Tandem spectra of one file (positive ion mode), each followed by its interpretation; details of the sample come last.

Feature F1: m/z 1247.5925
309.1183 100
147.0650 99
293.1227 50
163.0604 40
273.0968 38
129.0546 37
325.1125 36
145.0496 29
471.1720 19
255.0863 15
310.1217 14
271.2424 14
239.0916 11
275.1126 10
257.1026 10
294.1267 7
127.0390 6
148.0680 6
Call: [M+H]+ of C56H94O30; a weak lead is C=CC(C)(CCC=C(C)CCC=C(C)CCC=C(C)COC1OC(COC2OC(C)C(O)C(O)C2O)C(OC2OC(C)C(OC3OC(CO)C(O)C(O)C3O)C(O)C2O)C(O)C1O)OC1OC(CO)C(O)C(O)C1OC1OC(CO)C(O)C(O)C1O or something close to it. Class: Prenol lipids. It comes off at 4.9 min.
Peaks:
- 127.0390 C6H7O3+
- 129.0546 C6H9O3+
- 145.0496 C6H9O4+
- 147.0650 C6H11O4+
- 163.0604 C6H11O5+
- 239.0916 C12H15O5+
- 255.0863 C12H15O6+
- 257.1026 C12H17O6+
- 271.2424 C20H31+
- 273.0968 C12H17O7+
- 275.1126 C12H19O7+
- 293.1227 C12H21O8+
- 309.1183 C12H21O9+
- 325.1125 C12H21O10+
- 471.1720 C18H31O14+
Structure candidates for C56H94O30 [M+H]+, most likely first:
- 30% C=CC(C)(CCC=C(C)CCC=C(C)CCC=C(C)COC1OC(COC2OC(C)C(O)C(O)C2O)C(O)C(OC2OC(C)C(O)C(O)C2O)C1OC1OC(CO)C(O)C(O)C1O)OC1OC(CO)C(O)C(O)C1OC1OC(CO)C(O)C(O)C1O
- 23% C=CC(C)(CCC=C(C)CCC=C(C)CCC=C(C)COC1OC(COC2OC(C)C(O)C(O)C2O)C(OC2OC(C)C(OC3OC(CO)C(O)C(O)C3O)C(O)C2O)C(O)C1O)OC1OC(CO)C(O)C(O)C1OC1OC(CO)C(O)C(O)C1O
- 6% C=CC(C)(CCC=C(C)CCC=C(C)CCC=C(C)COC1OC(COC2OC(C)C(O)C(O)C2O)C(OC2OC(C)C(O)C(O)C2O)C(O)C1O)OC1OC(CO)C(OC2OC(CO)C(O)C(O)C2O)C(O)C1OC1OC(CO)C(O)C(O)C1O
- 41% something else

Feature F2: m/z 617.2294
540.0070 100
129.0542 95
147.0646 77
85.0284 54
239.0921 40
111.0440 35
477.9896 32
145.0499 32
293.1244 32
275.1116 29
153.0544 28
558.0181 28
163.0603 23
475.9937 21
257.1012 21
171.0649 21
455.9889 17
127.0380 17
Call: Ion formula C24H41O18+; adduct and structure open. It comes off at 5.0 min.
Peaks:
- 85.0284 C4H5O2+
- 111.0440 C6H7O2+
- 127.0380 C6H7O3+
- 129.0542 C6H9O3+
- 145.0499 C6H9O4+
- 147.0646 C6H11O4+
- 153.0544 C8H9O3+
- 163.0603 C6H11O5+
- 171.0649 C8H11O4+
- 239.0921 C12H15O5+
- 257.1012 C12H17O6+
- 275.1116 C12H19O7+

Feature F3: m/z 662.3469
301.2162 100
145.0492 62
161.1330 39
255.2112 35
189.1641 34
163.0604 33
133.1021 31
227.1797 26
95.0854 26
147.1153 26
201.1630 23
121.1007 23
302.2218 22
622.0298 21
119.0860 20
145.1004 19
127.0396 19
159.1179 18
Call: Small ions: 161.1330 C12H17+, 121.1007 C9H13+, 119.0860 C9H11+, 95.0854 C7H11+. It comes off at 5.1 min.

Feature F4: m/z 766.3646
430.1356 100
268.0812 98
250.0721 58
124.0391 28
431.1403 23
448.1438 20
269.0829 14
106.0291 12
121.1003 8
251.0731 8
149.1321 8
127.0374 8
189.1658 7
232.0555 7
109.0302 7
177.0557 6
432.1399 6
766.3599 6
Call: Small ions: 149.1321 C11H17+, 124.0391 C6H6NO2+. It comes off at 5.1 min.

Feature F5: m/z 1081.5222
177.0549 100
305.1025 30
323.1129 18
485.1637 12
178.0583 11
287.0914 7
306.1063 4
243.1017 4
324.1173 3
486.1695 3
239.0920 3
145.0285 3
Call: C52H82NaO22+; most likely C52H82O22 as [M+Na]+. No structure assigned. This ion alone may not settle the call. It comes off at 5.2 min.
Peaks:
- 177.0549 C10H9O3+
- 243.1017 C15H15O3+
- 287.0914 C16H15O5+
- 305.1025 C16H17O6+
- 323.1129 C16H19O7+

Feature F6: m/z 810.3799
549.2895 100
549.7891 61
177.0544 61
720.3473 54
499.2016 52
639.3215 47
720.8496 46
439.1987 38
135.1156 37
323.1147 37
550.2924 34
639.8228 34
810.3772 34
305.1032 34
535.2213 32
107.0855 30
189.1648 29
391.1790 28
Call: Small ions: 107.0855 C8H11+. It comes off at 5.3 min.

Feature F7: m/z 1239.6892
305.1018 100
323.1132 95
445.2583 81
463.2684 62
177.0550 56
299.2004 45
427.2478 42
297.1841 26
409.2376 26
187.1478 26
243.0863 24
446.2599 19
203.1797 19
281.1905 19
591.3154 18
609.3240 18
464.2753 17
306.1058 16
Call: Unassigned. It comes off at 5.3 min.

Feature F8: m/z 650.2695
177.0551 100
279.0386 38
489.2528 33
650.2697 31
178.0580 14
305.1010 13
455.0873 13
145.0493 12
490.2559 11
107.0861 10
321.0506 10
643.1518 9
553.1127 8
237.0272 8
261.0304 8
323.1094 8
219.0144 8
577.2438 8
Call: Small ions: 107.0861 C8H11+. It comes off at 5.3 min.

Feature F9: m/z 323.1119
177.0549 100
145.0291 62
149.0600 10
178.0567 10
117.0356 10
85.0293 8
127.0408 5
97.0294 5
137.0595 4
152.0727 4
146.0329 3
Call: [M+H-H2O]+ of C16H20O8; a weak lead is COc1cc(C=CC(=O)OC2C(C)OC(O)C(O)C2O)ccc1O or something close to it. Class: Cinnamic acids and derivatives. It comes off at 5.3 min.
Peaks:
- 85.0293 C4H5O2+
- 145.0291 C9H5O2+ (C7H14O5 lost)
- 149.0600 C9H9O2+ (C7H10O5 lost)
- 177.0549 C10H9O3+ (C6H10O4 lost)
Structure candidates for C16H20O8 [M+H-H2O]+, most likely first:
- 28% COc1cc(C=CC(=O)OC2C(C)OC(O)C(O)C2O)ccc1O
- 6% COc1cc(C=CC(=O)OC2C(O)C(C)OC(O)C2O)ccc1O
- 6% COc1cc(C=CC(=O)OC2C(O)OC(C)C(O)C2O)ccc1O
- 60% something else

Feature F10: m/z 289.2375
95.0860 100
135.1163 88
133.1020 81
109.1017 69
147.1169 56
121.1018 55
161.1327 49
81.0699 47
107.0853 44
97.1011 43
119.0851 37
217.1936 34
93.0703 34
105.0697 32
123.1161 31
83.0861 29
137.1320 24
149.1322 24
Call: C16H33O4+; most likely C16H32O4 as [M+H]+. No structure assigned. It comes off at 5.3 min.
Peaks:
- 81.0699 C6H9+
- 83.0861 C6H11+
- 93.0703 C7H9+ (C9H24O4 lost)
- 95.0860 C7H11+ (C9H22O4 lost)
- 97.1011 C7H13+ (C9H20O4 lost)
- 105.0697 C8H9+ (C8H24O4 lost)
- 107.0853 C8H11+ (C8H22O4 lost)
- 109.1017 C8H13+ (C8H20O4 lost)
- 119.0851 C9H11+ (C7H22O4 lost)
- 121.1018 C9H13+ (C7H20O4 lost)
- 123.1161 C9H15+ (C7H18O4 lost)
- 133.1020 C10H13+ (C6H20O4 lost)
- 135.1163 C10H15+ (C6H18O4 lost)
- 137.1320 C10H17+ (C6H16O4 lost)
- 147.1169 C11H15+ (C5H18O4 lost)
- 149.1322 C11H17+ (C5H16O4 lost)
Structure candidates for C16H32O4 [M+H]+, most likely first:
- 6% 9,16-dihydroxy-palmitic acid, O=C(O)CCCCCCCC(O)CCCCCCCO
- 5% 10,16-dihydroxyhexadecanoic acid, O=C(O)CCCCCCCCC(O)CCCCCCO
- 4% 8,16-dihydroxyhexadecanoic acid, O=C(O)CCCCCCC(O)CCCCCCCCO
- 85% something else

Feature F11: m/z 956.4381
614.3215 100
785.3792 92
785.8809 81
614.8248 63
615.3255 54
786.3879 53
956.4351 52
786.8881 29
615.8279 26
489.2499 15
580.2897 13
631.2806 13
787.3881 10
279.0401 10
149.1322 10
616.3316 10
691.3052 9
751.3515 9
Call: Small ions: 149.1322 C11H17+. It comes off at 5.5 min.

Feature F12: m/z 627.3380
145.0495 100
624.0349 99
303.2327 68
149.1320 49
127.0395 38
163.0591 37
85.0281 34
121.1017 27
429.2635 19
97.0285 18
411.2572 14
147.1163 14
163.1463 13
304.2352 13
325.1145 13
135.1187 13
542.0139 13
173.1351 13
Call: C32H51O12+; most likely C32H50O12 as [M+H]+. No structure assigned. Class: Prenol lipids. It comes off at 5.5 min.
Peaks:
- 85.0281 C4H5O2+
- 97.0285 C5H5O2+
- 121.1017 C9H13+
- 127.0395 C6H7O3+
- 145.0495 C6H9O4+
- 147.1163 C11H15+
- 149.1320 C11H17+
- 163.0591 C6H11O5+
- 303.2327 C20H31O2+
- 411.2572 C19H39O9+
- 429.2635 C26H37O5+ (C6H14O7 lost)
Structure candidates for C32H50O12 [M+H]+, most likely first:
- 9% C=C1CC23CCC4C(C)(C(=O)OC5OC(COC6OC(CO)C(O)C(O)C6O)C(O)C(O)C5O)CCCC4(C)C2CCC1C3 (in silico)
- 4% CC(C)c1cc2c(cc1OC1OC(CO)C(O)C(O)C1OC1OC(CO)C(O)C(O)C1O)C1(C)CCC(O)C(C)(C)C1CC2
- 87% something else

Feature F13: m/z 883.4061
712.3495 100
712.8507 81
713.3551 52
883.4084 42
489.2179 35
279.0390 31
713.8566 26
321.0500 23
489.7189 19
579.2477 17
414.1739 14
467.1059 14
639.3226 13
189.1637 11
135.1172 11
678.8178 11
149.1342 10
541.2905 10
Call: Small ions: 135.1172 C10H15+. It comes off at 5.6 min.

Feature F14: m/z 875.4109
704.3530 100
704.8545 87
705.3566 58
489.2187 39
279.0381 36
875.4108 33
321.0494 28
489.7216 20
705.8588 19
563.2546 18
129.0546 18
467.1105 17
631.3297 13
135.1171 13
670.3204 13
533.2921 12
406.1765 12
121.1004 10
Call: Small ions: 135.1171 C10H15+, 129.0546 C6H9O3+. It comes off at 5.9 min.

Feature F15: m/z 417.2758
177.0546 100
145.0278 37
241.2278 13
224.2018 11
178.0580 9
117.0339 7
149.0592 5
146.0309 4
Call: C24H37N2O4+; most likely C24H36N2O4 as [M+H]+. No structure assigned. It comes off at 6.0 min.
Peaks:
- 117.0339 C8H5O+
- 145.0278 C9H5O2+
- 149.0592 C9H9O2+
- 177.0546 C10H9O3+
- 241.2278 C14H29N2O+ (C10H8O3 lost)
Structure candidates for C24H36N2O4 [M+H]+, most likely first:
- 20% C=CCCCCCCCC(=O)NCCCCNC(=O)C=Cc1ccc(O)c(OC)c1 (in silico)
- 80% something else

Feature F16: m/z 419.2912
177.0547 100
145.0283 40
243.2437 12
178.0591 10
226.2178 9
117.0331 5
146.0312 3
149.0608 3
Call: C24H39N2O4+; most likely C24H38N2O4 as [M+H]+. No structure assigned. It comes off at 6.3 min.
Peaks:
- 117.0331 C8H5O+
- 145.0283 C9H5O2+
- 177.0547 C10H9O3+
- 243.2437 C14H31N2O+ (C10H8O3 lost)

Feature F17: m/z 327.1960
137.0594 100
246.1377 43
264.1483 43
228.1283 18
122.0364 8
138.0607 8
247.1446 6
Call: C21H27O3+; most likely C21H26O3 as [M+H]+. No structure assigned. It comes off at 6.5 min.

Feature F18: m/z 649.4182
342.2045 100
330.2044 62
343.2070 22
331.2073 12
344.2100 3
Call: C37H58N2NaO6+; most likely C37H58N2O6 as [M+Na]+. No structure assigned. This ion alone may not settle the call. It comes off at 6.5 min.
Peaks:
- 330.2044 C18H29NNaO3+
- 342.2045 C19H29NNaO3+

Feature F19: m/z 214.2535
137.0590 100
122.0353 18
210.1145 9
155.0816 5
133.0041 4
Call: Ion formula C14H32N+; adduct and structure open. Some main peaks are unassigned, so the spectrum may be mixed. It comes off at 6.5 min.

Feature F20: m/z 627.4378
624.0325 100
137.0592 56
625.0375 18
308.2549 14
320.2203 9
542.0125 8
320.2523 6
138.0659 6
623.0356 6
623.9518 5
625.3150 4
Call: Tentative composition C37H59N2O6+. A better scan would help confirm this. Some main peaks are unassigned, so the spectrum may be mixed. It comes off at 6.6 min.

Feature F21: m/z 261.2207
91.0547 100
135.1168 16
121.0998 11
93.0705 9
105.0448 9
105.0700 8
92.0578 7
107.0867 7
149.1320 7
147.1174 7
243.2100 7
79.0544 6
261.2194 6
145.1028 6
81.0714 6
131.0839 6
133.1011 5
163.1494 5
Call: Tentative composition C18H29O+. May be an in-source fragment. It comes off at 6.9 min.
Peaks:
- 79.0544 C6H7+ (C12H22O lost)
- 91.0547 C7H7+ (C11H22O lost)
- 93.0705 C7H9+ (C11H20O lost)
- 105.0700 C8H9+ (C10H20O lost)
- 133.1011 C10H13+ (C8H16O lost)
- 135.1168 C10H15+ (C8H14O lost)
- 147.1174 C11H15+ (C7H14O lost)
- 149.1320 C11H17+ (C7H12O lost)
- 243.2100 C18H27+ (H2O lost)
- 261.2194 C18H29O+ (precursor)

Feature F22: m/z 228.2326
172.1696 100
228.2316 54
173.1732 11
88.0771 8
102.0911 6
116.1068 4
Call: [M+H]+ of C14H29NO; a weak lead is N-butyldecanamide, CCCCCCCCCC(=O)NCCCC or something close to it. Class: Fatty Acyls. It comes off at 7.1 min.
Peaks:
- 102.0911 C5H12NO+ (C9H18 lost)
- 116.1068 C6H14NO+ (C8H16 lost)
- 172.1696 C10H22NO+ (C4H8 lost)
- 228.2316 C14H30NO+ (precursor)
Structure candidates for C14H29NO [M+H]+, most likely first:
- 23% N-butyldecanamide, CCCCCCCCCC(=O)NCCCC
- 77% something else

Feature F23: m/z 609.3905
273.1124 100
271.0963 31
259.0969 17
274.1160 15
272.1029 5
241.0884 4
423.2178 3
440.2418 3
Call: Tentatively COc1cc(CNC(=O)CCCCC=CC(C)C)cc(-c2cc(CNC(=O)CCCCC=CC(C)C)cc(OC)c2O)c1O (C36H52N2O6, [M+H]+). It comes off at 7.7 min.
Peaks:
- 259.0969 C15H15O4+
- 271.0963 C16H15O4+
- 273.1124 C16H17O4+
Structure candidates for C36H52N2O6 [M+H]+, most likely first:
- 54% COc1cc(CNC(=O)CCCCC=CC(C)C)cc(-c2cc(CNC(=O)CCCCC=CC(C)C)cc(OC)c2O)c1O
- 6% COc1c(O)ccc(CNC(=O)CCCCC=CC(C)C)c1-c1c(CNC(=O)CCCCC=CC(C)C)ccc(O)c1OC
- 6% COc1cc(CNC(=O)CCCCC=CC(C)C)cc(-c2c(CNC(=O)CCCCC=CC(C)C)ccc(O)c2OC)c1O
- 5% COc1cc(CNC(=O)CCCCC=CC(C)C)ccc1Oc1cc(CNC(=O)CCCCC=CC(C)C)cc(OC)c1O
- 29% something else

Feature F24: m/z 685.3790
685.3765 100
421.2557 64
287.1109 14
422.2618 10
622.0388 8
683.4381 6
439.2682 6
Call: Tentative composition C33H58NaO13+. It comes off at 7.8 min.
Peaks:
- 287.1109 C11H20NaO7+
- 421.2557 C22H38NaO6+
- 685.3765 C33H58NaO13+ (precursor)

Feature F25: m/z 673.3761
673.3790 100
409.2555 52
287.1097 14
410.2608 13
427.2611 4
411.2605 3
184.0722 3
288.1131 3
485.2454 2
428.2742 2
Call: C32H58NaO13+; most likely C32H58O13 as [M+Na]+. No structure assigned. It comes off at 7.8 min.
Peaks:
- 287.1097 C11H20NaO7+
- 409.2555 C21H38NaO6+
- 673.3790 C32H58NaO13+ (precursor)

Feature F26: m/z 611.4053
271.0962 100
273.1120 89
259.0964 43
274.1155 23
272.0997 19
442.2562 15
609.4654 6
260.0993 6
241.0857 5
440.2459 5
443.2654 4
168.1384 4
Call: Likely 6'',7''-dihydro-5',5'''-dicapsaicin, COc1cc(CNC(=O)CCCCC=CC(C)C)cc(-c2cc(CNC(=O)CCCCCCC(C)C)cc(OC)c2O)c1O (C36H54N2O6, [M+H]+). Class: Benzene and substituted derivatives. It comes off at 7.9 min.
Peaks:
- 241.0857 C15H13O3+
- 259.0964 C15H15O4+
- 271.0962 C16H15O4+
- 273.1120 C16H17O4+
Structure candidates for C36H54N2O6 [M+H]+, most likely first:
- 71% 6'',7''-dihydro-5',5'''-dicapsaicin, COc1cc(CNC(=O)CCCCC=CC(C)C)cc(-c2cc(CNC(=O)CCCCCCC(C)C)cc(OC)c2O)c1O
- 29% something else

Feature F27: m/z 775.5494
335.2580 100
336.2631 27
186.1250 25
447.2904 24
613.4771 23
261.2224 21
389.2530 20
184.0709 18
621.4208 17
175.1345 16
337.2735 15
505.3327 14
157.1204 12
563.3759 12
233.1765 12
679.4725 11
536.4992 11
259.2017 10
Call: Unassigned. It comes off at 10.2 min.

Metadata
Source given for the study: food metagenome
Instrument: maXis
Material: food and beverage
Method: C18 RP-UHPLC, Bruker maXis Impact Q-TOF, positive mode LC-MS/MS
Extract: ethanol
Title: Global Foodomics dataset 3500
Repository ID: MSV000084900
